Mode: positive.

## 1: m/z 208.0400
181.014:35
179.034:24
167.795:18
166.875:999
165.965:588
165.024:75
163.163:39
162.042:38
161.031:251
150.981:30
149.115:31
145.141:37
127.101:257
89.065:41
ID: Likely inorganic or metal-containing ion. This scan alone may not settle the call. Estimated probability 0.72. RT = 20.5 min

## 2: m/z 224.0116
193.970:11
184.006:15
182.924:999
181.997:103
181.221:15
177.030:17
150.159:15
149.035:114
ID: Likely inorganic or metal-containing ion. Estimated probability 0.80. RT = 20.5 min

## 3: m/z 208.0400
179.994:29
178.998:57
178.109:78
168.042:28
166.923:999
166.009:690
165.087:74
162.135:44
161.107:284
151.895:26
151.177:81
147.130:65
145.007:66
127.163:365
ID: Likely inorganic or metal-containing ion. This scan alone may not settle the call. Estimated probability 0.74. RT = 20.5 min

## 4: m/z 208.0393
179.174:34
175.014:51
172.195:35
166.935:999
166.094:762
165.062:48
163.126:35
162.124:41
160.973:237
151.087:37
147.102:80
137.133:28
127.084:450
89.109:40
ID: Likely inorganic or metal-containing ion. This scan alone may not settle the call. Estimated probability 0.74. RT = 20.6 min

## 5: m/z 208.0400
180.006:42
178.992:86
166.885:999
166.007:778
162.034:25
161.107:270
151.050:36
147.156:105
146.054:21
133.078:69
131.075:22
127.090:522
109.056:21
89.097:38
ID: Likely inorganic or metal-containing ion. This scan alone may not settle the call. Estimated probability 0.78. RT = 20.6 min

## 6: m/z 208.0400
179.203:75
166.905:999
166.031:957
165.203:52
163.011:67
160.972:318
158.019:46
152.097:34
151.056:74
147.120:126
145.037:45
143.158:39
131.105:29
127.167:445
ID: Likely inorganic or metal-containing ion. This scan alone may not settle the call. Estimated probability 0.78. RT = 20.6 min

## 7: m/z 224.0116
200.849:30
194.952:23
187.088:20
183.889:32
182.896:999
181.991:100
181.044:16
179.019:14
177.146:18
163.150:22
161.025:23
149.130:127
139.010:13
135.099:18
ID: Likely inorganic or metal-containing ion. This scan alone may not settle the call. Estimated probability 0.78. RT = 20.6 min

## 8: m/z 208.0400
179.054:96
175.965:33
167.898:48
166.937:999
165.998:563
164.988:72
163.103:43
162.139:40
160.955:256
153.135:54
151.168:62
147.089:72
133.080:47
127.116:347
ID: Likely inorganic or metal-containing ion. This scan alone may not settle the call. Estimated probability 0.71. RT = 20.6 min

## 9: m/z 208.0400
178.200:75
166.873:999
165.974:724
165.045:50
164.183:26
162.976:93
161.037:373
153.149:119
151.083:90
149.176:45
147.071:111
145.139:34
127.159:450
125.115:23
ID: Likely inorganic or metal-containing ion. This scan alone may not settle the call. Estimated probability 0.78. RT = 20.6 min

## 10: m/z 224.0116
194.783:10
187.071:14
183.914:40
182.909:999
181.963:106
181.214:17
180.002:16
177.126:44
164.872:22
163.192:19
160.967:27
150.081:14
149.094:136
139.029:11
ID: Likely inorganic or metal-containing ion. This scan alone may not settle the call. Estimated probability 0.78. RT = 20.7 min

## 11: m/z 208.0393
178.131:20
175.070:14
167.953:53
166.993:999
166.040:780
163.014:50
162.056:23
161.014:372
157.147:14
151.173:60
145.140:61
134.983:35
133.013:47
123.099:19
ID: Likely inorganic or metal-containing ion. This scan alone may not settle the call. Estimated probability 0.71. RT = 20.7 min

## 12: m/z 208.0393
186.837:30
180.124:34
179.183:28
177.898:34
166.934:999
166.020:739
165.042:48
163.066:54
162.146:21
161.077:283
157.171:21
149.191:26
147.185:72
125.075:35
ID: Likely inorganic or metal-containing ion. This scan alone may not settle the call. Estimated probability 0.78. RT = 20.7 min

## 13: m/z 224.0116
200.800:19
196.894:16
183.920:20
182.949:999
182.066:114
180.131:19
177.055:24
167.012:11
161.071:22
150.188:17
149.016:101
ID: Likely inorganic or metal-containing ion. This scan alone may not settle the call. Estimated probability 0.78. RT = 20.7 min

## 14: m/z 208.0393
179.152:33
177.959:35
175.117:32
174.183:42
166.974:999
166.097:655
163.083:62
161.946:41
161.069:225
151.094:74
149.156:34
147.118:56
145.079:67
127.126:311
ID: Likely inorganic or metal-containing ion. This scan alone may not settle the call. Estimated probability 0.76. RT = 20.7 min

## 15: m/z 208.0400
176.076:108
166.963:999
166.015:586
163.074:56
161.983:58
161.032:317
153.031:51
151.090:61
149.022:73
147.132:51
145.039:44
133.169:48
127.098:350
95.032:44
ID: Likely inorganic or metal-containing ion. This scan alone may not settle the call. Estimated probability 0.74. RT = 20.7 min

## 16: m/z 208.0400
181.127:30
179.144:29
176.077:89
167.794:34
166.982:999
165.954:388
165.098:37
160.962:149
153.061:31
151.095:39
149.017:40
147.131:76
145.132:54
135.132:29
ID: Likely inorganic or metal-containing ion. This scan alone may not settle the call. Estimated probability 0.64. RT = 20.7 min

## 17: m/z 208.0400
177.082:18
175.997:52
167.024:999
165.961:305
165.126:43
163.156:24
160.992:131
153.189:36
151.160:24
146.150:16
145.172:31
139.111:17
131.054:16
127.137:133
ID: Likely inorganic or metal-containing ion. This scan alone may not settle the call. Estimated probability 0.75. RT = 20.8 min

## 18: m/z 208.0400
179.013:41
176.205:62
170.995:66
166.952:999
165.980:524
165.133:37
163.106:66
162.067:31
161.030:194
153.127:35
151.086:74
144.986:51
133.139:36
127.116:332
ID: Likely inorganic or metal-containing ion. This scan alone may not settle the call. Estimated probability 0.78. RT = 21.1 min

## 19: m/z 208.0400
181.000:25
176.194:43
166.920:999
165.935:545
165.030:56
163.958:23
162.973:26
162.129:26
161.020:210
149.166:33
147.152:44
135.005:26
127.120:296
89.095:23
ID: Likely inorganic or metal-containing ion. This scan alone may not settle the call. Estimated probability 0.76. RT = 21.1 min

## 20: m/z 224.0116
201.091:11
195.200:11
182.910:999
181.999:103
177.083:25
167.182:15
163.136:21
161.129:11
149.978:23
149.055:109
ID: Likely inorganic or metal-containing ion. This scan alone may not settle the call. Estimated probability 0.78. RT = 21.1 min

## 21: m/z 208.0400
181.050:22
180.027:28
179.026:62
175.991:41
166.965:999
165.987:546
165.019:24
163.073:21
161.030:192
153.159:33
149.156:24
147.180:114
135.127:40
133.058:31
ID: Likely inorganic or metal-containing ion. This scan alone may not settle the call. Estimated probability 0.77. RT = 21.1 min

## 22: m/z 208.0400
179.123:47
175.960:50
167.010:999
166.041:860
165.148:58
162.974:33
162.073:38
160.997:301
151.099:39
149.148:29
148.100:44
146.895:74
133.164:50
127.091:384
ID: Likely inorganic or metal-containing ion. This scan alone may not settle the call. Estimated probability 0.70. RT = 21.1 min

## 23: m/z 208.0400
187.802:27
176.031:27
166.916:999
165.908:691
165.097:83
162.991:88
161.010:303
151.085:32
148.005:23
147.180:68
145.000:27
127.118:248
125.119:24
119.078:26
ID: Likely inorganic or metal-containing ion. This scan alone may not settle the call. Estimated probability 0.78. RT = 21.1 min

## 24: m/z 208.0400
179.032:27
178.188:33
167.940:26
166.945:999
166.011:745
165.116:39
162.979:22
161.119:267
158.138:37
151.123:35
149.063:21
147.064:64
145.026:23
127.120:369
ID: Likely inorganic or metal-containing ion. This scan alone may not settle the call. Estimated probability 0.73. RT = 21.2 min

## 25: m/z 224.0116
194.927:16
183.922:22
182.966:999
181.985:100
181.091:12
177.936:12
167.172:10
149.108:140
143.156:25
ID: Likely inorganic or metal-containing ion. This scan alone may not settle the call. Estimated probability 0.78. RT = 21.2 min

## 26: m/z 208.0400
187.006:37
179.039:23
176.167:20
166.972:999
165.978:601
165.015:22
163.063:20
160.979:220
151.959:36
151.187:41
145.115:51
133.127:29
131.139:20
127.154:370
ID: Likely inorganic or metal-containing ion. This scan alone may not settle the call. Estimated probability 0.76. RT = 21.2 min

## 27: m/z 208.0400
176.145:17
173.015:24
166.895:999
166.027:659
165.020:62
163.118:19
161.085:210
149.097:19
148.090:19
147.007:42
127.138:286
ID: Likely inorganic or metal-containing ion. This scan alone may not settle the call. Estimated probability 0.75. RT = 21.2 min

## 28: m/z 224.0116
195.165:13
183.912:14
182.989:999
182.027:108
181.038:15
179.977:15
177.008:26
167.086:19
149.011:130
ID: Likely inorganic or metal-containing ion. This scan alone may not settle the call. Estimated probability 0.78. RT = 21.2 min

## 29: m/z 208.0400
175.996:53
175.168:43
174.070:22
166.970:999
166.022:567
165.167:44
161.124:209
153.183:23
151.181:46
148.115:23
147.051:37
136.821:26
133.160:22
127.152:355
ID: Likely inorganic or metal-containing ion. This scan alone may not settle the call. Estimated probability 0.74. RT = 21.2 min

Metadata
Organism: Thalassiosira pseudonana
Acquired on: Thermo Scientific LTQ FT Ultra
Preparation in this study: Extracts reconstituted in 90:10 water:acetonitrile; reverse-phase Synergi Fusion-RP column; LTQ FT Ultra, ESI positive, m/z 100-1000.
Method: reverse phase LC, LTQ FT Ultra, ESI positive
Extract: 90:10 water:acetonitrile
Title: MetaboLights MTBLS144 - GNPS Dissolved organic matter produced by Thalassiosira pseudonana
MassIVE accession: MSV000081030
